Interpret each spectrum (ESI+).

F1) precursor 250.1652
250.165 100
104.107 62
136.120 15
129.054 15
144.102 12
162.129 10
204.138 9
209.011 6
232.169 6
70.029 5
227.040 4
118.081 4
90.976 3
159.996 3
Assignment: Mass differences fit C6H10O4 to 104.107. Fragments with one fitting formula: 144.102 C7H14NO2+, 104.107 C5H14NO+. Commonly read as 104.107 (choline), though other structures fit. Formula candidates: C11H24NO5+ (44% of fragment height).

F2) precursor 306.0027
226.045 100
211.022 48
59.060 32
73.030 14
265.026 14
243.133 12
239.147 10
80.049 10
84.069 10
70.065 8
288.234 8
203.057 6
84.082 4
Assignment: Mass differences fit SO3 to 226.045. Fragments with one fitting formula: 80.049 C5H6N+, 70.065 C4H8N+, 59.060 C2H7N2+. Formula candidates: C8H8N3O8S+ (60% of fragment height).

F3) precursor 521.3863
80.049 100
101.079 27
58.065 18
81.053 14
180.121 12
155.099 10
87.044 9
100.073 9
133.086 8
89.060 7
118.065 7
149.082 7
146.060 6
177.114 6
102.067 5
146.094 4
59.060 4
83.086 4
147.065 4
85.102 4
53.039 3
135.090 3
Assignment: Fragments with one fitting formula: 118.065 C8H8N+, 89.060 C4H9O2+, 87.044 C4H7O2+, 80.049 C5H6N+, 58.065 C3H8N+.

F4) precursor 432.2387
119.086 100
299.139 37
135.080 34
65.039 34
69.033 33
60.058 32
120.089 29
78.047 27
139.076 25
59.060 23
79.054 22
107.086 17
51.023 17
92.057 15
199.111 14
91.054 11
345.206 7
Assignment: Fragments with one fitting formula: 135.080 C9H11O+, 119.086 C9H11+, 91.054 C7H7+, 79.054 C6H7+, 65.039 C5H5+, 59.060 C2H7N2+, 51.023 C4H3+. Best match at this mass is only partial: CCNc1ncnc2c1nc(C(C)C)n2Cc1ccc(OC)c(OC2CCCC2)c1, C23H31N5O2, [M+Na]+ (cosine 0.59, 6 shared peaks).

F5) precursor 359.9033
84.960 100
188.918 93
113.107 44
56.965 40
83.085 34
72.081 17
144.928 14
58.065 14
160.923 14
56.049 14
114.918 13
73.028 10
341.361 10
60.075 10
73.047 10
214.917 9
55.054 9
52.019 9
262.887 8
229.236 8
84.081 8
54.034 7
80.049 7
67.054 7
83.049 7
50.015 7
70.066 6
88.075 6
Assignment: Fragments with one fitting formula: 113.107 C6H13N2+, 88.075 C4H10NO+, 84.081 C5H10N+, 83.085 C6H11+, 83.049 C5H7O+, 80.049 C5H6N+, 73.028 C3H5O2+, 72.081 C4H10N+, 70.066 C4H8N+, 67.054 C5H7+, 58.065 C3H8N+, 56.049 C3H6N+, 55.054 C4H7+, 54.034 C3H4N+, 52.019 C3H2N+.

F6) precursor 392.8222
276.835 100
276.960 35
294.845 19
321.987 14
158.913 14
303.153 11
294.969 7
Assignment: Likely inorganic or metal-containing ion. Confidence 0.65.

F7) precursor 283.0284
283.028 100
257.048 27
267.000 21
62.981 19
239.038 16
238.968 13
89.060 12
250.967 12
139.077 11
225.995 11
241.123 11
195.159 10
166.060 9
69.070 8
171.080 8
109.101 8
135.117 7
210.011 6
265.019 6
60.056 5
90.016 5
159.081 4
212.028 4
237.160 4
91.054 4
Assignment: Mass differences fit CO2 to 239.038. Fragments with one fitting formula: 91.054 C7H7+, 69.070 C5H9+.

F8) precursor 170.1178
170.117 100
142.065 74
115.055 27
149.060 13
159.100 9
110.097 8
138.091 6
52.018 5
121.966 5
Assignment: Ion formula probably C9H16NO2+.
